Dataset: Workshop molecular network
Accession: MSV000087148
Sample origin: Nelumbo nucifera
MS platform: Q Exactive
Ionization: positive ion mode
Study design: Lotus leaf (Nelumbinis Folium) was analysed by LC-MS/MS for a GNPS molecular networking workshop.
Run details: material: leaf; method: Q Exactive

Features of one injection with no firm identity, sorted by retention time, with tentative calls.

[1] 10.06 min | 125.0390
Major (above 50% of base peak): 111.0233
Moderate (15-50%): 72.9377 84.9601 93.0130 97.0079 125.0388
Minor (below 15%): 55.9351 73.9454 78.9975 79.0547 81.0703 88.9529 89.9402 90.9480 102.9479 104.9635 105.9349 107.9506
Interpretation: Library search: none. Formula: undetermined. Mass differences fit C2H4 to 97.0079, CH4O to 93.0130, C2H6O to 78.9975.

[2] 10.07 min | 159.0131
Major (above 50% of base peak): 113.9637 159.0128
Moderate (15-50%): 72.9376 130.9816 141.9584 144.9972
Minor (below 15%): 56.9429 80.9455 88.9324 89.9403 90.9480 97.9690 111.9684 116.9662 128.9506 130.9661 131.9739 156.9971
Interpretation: Reads as inorganic or metal-containing ion. Confidence 0.80.

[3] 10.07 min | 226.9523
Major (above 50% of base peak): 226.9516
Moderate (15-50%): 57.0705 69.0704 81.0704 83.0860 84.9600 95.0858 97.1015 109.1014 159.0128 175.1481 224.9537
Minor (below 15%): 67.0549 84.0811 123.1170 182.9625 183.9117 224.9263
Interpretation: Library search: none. Formula: undetermined. Mass differences fit CO2 to 182.9625.

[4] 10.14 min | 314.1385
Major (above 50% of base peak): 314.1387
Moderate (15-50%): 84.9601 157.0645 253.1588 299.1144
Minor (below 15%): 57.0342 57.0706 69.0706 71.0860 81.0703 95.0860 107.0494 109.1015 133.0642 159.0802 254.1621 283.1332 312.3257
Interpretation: Ion formula probably C18H20NO4+. Confidence 0.79.
Fragment ions: 314.1387 = C18H20NO4+ (precursor) | 159.0802 = C11H11O+ | 157.0645 = C11H9O+ | 133.0642 = C9H9O+ | 109.1015 = C8H13+ | 107.0494 = C7H7O+ | 95.0860 = C7H11+ | 81.0703 = C6H9+ | 71.0860 = C5H11+ | 69.0706 = C5H9+ | 57.0706 = C4H9+ | 57.0342 = C3H5O+

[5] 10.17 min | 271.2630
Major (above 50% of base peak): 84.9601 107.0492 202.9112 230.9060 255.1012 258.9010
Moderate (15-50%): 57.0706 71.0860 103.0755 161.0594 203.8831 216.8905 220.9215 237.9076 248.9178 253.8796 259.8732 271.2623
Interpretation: C17H35O2+; most likely C17H34O2 as [M+H]+. No structure assigned. Some main peaks are unassigned, so the spectrum may be mixed.

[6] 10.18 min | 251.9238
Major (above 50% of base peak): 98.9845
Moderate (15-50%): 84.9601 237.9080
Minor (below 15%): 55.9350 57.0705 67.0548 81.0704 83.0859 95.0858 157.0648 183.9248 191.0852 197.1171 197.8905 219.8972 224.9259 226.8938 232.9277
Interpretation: Reads as inorganic or metal-containing ion. Confidence 0.80.

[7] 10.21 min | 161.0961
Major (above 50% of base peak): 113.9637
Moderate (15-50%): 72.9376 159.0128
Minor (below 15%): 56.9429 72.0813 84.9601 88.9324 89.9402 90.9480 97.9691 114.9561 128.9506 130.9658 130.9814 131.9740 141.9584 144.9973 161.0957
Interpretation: Reads as inorganic or metal-containing ion. Confidence 0.80.

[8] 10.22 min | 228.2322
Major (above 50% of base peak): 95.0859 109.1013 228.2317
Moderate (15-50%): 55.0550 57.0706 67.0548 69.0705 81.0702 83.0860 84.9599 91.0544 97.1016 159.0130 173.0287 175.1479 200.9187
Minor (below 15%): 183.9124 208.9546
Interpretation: Ion formula probably C14H30NO+. Confidence 0.80.
Fragment ions: 228.2317 = C14H30NO+ (precursor) | 109.1013 = C8H13+ | 97.1016 = C7H13+ | 95.0859 = C7H11+ | 83.0860 = C6H11+ | 81.0702 = C6H9+ | 69.0705 = C5H9+ | 67.0548 = C5H7+ | 57.0706 = C4H9+ | 55.0550 = C4H7+

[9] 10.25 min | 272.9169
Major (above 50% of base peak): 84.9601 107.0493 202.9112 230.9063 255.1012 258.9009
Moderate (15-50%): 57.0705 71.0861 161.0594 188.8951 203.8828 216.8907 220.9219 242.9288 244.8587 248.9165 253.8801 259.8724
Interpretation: Reads as inorganic or metal-containing ion. Confidence 0.80.

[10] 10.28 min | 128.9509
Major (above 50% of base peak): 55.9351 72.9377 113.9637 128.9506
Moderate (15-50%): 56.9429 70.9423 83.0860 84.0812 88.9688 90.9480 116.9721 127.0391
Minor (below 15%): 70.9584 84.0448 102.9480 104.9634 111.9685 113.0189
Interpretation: Reads as inorganic or metal-containing ion. Confidence 0.80.

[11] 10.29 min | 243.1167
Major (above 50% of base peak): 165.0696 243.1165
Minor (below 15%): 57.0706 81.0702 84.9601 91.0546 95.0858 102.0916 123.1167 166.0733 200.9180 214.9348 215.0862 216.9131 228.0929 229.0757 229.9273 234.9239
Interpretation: [M+H-H2O]+ of C19H16O; best candidate, uncertain: Triphenylmethanol, OC(c1ccccc1)(c1ccccc1)c1ccccc1. Confidence 0.56.
Chance of each structure: 0.56 Triphenylmethanol, OC(c1ccccc1)(c1ccccc1)c1ccccc1 as [M+H-H2O]+ | 0.03 9-phenyl-9H-fluorene, c1ccc(C2c3ccccc3-c3ccccc32)cc1 as [M+H]+ | 0.41 other
Fragment ions: 243.1165 = C19H15+ (precursor) | 228.0929 = C18H12+• | 215.0862 = C17H11+ (C2H4 lost) | 165.0696 = C13H9+ (C6H6 lost) | 91.0546 = C7H7+

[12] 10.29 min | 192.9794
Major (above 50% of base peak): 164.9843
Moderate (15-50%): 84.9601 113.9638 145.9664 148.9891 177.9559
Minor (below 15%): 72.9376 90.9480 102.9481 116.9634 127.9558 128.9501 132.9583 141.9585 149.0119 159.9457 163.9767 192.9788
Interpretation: Reads as inorganic or metal-containing ion. Confidence 0.80.

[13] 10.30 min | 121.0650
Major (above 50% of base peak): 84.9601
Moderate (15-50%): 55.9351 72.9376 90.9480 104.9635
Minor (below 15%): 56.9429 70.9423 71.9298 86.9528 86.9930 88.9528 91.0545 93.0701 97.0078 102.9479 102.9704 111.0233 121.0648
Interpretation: Ion formula probably C8H9O+. This spectrum alone may not be enough to confirm it. Some main peaks are unassigned, so the spectrum may be mixed.

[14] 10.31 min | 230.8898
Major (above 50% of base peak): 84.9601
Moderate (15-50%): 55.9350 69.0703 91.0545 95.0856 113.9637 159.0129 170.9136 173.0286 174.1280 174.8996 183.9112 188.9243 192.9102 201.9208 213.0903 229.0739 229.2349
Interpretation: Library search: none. Formula: undetermined.

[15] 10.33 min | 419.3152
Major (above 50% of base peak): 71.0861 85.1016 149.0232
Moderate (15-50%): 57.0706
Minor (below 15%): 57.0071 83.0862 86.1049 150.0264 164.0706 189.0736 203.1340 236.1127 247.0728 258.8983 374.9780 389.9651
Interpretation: C26H43O4+; most likely C26H42O4 as [M+H]+. No structure assigned. Class: Benzene and substituted derivatives. Confidence 0.97.
Chance of each structure for C26H42O4 [M+H]+: 0.30 Diisononyl phthalate, CC(C)CCCCCCOC(=O)c1ccccc1C(=O)OCCCCCCC(C)C | 0.05 Bis(3,5,5-trimethylhexyl) phthalate, CC(CCOC(=O)c1ccccc1C(=O)OCCC(C)CC(C)(C)C)CC(C)(C)C | 0.03 bis(2,4-dimethylheptyl) benzene-1,2-dicarboxylate, CCCC(C)CC(C)COC(=O)c1ccccc1C(=O)OCC(C)CC(C)CCC | 0.62 other
Fragment ions: 149.0232 = C8H5O3+ | 85.1016 = C6H13+ | 83.0862 = C6H11+ | 71.0861 = C5H11+ | 57.0706 = C4H9+

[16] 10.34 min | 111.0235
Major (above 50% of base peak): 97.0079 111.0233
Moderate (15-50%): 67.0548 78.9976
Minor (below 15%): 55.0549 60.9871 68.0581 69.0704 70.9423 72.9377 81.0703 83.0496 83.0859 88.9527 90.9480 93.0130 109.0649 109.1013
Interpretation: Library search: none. Formula: undetermined. Mass differences fit H2O to 93.0130, CH4O to 78.9976.

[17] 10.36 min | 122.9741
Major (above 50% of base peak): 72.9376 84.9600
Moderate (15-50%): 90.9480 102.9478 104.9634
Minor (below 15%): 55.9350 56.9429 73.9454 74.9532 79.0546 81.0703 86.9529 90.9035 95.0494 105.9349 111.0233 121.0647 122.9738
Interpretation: Reads as inorganic or metal-containing ion. Confidence 0.80.

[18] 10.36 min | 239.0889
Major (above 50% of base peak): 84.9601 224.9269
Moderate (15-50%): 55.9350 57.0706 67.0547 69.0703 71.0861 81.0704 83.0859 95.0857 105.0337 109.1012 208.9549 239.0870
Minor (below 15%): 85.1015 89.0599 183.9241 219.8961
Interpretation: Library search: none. Formula: undetermined. Low-mass fragments fit 109.1012 C8H13+, 95.0857 C7H11+, 89.0599 C4H9O2+, 85.1015 C6H13+, 83.0859 C6H11+, 81.0704 C6H9+, 71.0861 C5H11+, 69.0703 C5H9+, 67.0547 C5H7+.

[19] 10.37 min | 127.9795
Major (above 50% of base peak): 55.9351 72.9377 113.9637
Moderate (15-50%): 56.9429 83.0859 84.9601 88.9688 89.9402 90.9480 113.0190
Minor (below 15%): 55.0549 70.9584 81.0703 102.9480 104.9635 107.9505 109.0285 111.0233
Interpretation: Likely iron adduct ion: FeC3H6NO+. Confidence 0.97.

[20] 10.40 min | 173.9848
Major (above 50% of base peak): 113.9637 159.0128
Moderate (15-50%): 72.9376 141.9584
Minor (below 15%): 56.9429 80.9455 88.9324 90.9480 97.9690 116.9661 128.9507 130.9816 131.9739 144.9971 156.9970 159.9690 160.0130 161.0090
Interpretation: Reads as inorganic or metal-containing ion. Confidence 0.80.

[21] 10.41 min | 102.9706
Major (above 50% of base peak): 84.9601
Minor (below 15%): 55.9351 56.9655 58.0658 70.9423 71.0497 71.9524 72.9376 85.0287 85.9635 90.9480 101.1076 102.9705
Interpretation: Reads as inorganic or metal-containing ion. Confidence 0.80.

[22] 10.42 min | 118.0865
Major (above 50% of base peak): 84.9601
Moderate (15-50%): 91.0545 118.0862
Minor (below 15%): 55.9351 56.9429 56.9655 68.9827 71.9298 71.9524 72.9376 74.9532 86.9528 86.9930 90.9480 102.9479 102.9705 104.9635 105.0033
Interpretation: Ion formula probably C5H12NO2+. This spectrum alone may not be enough to confirm it. Some main peaks are unassigned, so the spectrum may be mixed.

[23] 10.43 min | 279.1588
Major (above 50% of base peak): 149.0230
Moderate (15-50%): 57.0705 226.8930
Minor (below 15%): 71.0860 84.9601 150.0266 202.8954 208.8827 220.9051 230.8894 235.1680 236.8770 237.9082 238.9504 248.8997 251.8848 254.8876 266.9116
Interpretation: C16H23O4+; most likely C16H22O4 as [M+H]+. No structure assigned. Class: Benzene and substituted derivatives. Confidence 0.74.
Chance of each structure for C16H22O4 [M+H]+: 0.10 Octyl hydrogen phthalate, CCCCCCCCOC(=O)c1ccccc1C(=O)O | 0.08 Diisobutyl phthalate, CC(C)COC(=O)c1ccccc1C(=O)OCC(C)C | 0.06 Dibutyl phthalate, CCCCOC(=O)c1ccccc1C(=O)OCCCC | 0.76 other
Fragment ions: 149.0230 = C8H5O3+ | 57.0705 = C4H9+

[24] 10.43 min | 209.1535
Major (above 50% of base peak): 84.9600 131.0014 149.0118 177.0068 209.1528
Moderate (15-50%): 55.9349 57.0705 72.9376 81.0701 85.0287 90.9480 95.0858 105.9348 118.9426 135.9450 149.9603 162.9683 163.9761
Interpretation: Ion formula probably C13H21O2+. Some main peaks are unassigned, so the spectrum may be mixed.

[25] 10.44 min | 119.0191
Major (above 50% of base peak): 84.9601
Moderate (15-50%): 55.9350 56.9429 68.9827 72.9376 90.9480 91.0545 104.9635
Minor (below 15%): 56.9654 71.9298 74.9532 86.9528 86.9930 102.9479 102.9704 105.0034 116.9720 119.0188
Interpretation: Reads as inorganic or metal-containing ion. Confidence 0.80.
